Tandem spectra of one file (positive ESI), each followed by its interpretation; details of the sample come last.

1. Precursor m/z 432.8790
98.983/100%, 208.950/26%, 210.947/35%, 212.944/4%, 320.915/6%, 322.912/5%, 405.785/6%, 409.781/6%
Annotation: Reads as inorganic or metal-containing ion. Retention 0.1 min.

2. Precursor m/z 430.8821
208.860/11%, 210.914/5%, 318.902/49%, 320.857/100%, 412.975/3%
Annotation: Reads as inorganic or metal-containing ion. A better scan would help confirm this. Retention 0.1 min.

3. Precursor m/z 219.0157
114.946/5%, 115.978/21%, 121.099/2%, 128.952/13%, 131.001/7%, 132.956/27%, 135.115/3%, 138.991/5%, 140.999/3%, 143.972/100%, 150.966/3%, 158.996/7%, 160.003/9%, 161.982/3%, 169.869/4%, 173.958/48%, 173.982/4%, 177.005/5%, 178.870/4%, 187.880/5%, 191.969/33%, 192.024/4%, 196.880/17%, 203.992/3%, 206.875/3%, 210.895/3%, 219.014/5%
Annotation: Reads as inorganic or metal-containing ion. Retention 0.1 min.

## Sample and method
Organism: Homo sapiens
Acquired on: LTQ Orbitrap Velos
Study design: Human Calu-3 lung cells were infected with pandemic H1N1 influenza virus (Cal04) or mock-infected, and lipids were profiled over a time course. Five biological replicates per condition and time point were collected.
Sample metadata: treatment: pandemic H1N1 influenza virus (Cal04); extract: MPLEx chloroform/methanol, organic phase (lipids); strain: Calu-3; time: 48 h; method: lipidomics LC-MS/MS, positive mode, C18 column, LTQ Orbitrap Velos; material: cultured lung cells, lipid extract
Study: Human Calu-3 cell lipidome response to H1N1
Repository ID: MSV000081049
